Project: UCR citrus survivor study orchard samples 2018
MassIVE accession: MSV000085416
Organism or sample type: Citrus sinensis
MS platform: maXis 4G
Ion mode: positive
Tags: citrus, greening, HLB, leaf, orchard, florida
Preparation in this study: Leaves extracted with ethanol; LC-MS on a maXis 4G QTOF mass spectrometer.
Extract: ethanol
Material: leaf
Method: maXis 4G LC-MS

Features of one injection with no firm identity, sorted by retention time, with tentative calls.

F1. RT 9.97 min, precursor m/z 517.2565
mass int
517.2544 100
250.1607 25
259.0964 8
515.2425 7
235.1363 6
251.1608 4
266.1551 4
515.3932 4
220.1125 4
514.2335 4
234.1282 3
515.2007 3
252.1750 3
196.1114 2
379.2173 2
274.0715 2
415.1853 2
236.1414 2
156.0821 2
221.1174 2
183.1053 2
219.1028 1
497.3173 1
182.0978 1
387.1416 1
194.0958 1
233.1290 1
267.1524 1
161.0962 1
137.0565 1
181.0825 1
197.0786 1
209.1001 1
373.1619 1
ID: Ion formula probably C30H38NaO6+. Another ion of the same compound would help confirm this.

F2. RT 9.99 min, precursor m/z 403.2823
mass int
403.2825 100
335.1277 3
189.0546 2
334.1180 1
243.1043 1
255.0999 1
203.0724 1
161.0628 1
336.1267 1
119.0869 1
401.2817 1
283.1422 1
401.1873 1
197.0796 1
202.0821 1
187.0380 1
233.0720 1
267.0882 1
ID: Ion formula probably C23H40NaO4+. Another ion of the same compound would help confirm this.

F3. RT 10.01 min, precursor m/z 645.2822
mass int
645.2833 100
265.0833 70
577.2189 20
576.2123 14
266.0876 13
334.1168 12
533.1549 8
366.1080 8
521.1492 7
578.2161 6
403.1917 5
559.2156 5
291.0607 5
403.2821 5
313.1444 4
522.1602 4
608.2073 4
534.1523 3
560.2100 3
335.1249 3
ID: Ion formula probably C39H42NaO7+. Estimated probability 0.69.
Peaks:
  265.0833 C15H14NaO3+
  313.1444 C19H21O4+
  334.1168 C19H19NaO4+•
  335.1249 C19H20NaO4+
  366.1080 C19H19NaO6+•
  403.1917 C26H27O4+
  576.2123 C34H33NaO7+•
  577.2189 C34H34NaO7+ (C5H8 lost)
  645.2833 C39H42NaO7+ (precursor)

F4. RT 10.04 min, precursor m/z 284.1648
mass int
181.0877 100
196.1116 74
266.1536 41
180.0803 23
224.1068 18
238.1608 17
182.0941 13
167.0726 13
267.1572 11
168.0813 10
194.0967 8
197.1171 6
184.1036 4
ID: C18H22NO2+; most likely C18H21NO2 as [M+H]+. No structure assigned. Estimated probability 0.90.
Peaks:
  167.0726 C12H9N+•
  168.0813 C12H10N+
  180.0803 C13H10N+
  194.0967 C14H12N+ (C4H10O2 lost)
  196.1116 C14H14N+ (C4H8O2 lost)
  224.1068 C15H14NO+ (C3H8O lost)
  266.1536 C18H20NO+ (H2O lost)

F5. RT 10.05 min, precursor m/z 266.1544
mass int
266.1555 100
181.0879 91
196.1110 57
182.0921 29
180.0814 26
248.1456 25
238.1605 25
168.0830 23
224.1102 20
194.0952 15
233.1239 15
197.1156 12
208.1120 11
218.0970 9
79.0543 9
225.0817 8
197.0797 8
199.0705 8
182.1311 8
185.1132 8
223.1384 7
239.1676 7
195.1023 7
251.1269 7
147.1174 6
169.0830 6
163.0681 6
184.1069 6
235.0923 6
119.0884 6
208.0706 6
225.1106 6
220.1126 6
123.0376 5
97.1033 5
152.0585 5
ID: The ion is C18H20NO+. A better scan would help confirm this.

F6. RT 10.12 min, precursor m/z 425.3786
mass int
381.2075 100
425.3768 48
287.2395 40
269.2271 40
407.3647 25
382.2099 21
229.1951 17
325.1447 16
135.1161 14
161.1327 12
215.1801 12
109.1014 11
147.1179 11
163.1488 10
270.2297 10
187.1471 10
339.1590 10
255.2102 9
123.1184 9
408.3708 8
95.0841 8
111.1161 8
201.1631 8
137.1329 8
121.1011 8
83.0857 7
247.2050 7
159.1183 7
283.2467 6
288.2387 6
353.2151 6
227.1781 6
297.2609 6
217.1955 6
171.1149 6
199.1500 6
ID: The ion is C30H49O+. A better scan would help confirm this.

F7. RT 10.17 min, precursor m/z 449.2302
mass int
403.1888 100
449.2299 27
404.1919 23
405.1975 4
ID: C26H34NaO5+; most likely C26H34O5 as [M+Na]+. No structure assigned. Estimated probability 0.82.
Peaks:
  403.1888 C24H28NaO4+ (C2H6O lost)
  449.2299 C26H34NaO5+ (precursor)

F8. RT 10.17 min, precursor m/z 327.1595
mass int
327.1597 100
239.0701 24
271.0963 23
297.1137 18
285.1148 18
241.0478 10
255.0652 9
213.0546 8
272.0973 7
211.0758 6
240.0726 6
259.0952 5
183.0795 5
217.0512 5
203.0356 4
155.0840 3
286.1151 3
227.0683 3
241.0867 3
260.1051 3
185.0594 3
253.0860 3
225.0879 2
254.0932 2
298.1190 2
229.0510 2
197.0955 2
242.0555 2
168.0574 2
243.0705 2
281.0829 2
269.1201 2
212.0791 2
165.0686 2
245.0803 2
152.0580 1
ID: C20H23O4+; most likely C20H22O4 as [M+H]+. No structure assigned.

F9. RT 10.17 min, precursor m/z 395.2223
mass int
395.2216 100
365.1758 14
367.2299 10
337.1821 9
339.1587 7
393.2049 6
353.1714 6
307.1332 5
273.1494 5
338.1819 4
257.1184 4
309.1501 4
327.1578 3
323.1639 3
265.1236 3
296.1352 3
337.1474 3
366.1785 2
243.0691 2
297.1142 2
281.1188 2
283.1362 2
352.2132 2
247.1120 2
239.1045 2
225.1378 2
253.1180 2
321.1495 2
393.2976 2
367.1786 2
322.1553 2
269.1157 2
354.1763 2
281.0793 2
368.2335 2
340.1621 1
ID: Ion formula probably C25H31O4+.

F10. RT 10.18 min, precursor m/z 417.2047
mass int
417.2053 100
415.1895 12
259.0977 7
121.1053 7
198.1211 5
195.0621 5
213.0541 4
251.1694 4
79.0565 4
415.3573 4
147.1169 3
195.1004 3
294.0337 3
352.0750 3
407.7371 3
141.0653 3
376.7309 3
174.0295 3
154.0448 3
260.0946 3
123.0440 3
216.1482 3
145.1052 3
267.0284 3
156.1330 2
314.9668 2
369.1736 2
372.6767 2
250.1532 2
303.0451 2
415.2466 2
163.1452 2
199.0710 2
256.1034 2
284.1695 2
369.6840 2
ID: Ion formula probably C25H30NaO4+. Another ion of the same compound would help confirm this.

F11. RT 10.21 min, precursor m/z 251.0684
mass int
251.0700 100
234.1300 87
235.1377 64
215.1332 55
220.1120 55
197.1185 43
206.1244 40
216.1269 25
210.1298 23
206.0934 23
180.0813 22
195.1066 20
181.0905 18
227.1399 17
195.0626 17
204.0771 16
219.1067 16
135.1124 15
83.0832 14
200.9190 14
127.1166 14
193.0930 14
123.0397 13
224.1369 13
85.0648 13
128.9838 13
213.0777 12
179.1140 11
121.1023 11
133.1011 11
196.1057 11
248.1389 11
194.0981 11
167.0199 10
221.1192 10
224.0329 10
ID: Fragments with one fitting formula: 85.0648 C5H9O+. No formula scored well. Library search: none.

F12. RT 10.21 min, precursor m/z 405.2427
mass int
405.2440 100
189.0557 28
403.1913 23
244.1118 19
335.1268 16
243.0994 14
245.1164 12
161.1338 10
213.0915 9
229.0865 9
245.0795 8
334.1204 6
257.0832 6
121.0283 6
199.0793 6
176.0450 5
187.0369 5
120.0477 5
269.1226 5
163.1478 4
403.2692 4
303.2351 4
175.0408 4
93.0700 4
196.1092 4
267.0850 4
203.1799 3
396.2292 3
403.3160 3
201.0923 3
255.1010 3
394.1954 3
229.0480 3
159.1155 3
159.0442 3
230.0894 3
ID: Fragments with one fitting formula: 163.1478 C12H19+, 93.0700 C7H9+. No formula scored well. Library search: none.

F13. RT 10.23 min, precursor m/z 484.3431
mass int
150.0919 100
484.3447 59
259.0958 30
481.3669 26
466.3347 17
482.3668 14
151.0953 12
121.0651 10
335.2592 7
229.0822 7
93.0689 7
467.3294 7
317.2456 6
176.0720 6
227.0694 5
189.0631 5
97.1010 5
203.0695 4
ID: Ion formula probably C30H46NO4+. Estimated probability 0.63.
Peaks:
  97.1010 C7H13+
  121.0651 C8H9O+
  150.0919 C9H12NO+
  203.0695 C12H11O3+
  259.0958 C15H15O4+
  335.2592 C21H35O3+
  484.3447 C30H46NO4+ (precursor)

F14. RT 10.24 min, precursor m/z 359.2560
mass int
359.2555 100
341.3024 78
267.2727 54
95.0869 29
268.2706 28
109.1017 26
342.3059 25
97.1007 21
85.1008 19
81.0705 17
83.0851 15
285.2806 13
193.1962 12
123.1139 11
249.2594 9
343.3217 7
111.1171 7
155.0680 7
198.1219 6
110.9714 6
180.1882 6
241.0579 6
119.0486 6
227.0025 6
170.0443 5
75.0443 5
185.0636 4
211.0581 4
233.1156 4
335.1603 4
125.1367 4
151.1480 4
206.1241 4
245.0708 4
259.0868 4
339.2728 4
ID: The ion is C21H36NaO3+. Another ion of the same compound would help confirm this.

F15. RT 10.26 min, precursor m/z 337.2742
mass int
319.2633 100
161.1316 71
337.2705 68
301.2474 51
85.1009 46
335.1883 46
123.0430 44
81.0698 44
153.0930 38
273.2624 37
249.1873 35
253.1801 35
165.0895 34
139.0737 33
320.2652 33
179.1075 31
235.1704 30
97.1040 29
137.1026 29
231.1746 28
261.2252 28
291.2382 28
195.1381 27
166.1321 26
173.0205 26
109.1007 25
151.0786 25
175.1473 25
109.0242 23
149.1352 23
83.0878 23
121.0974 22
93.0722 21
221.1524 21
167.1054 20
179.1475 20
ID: Precursor loses H2O to 319.2633. Fragments with one fitting formula: 121.0974 C4H13N2O2+, 85.1009 C6H13+, 81.0698 C6H9+. No formula scored well. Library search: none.
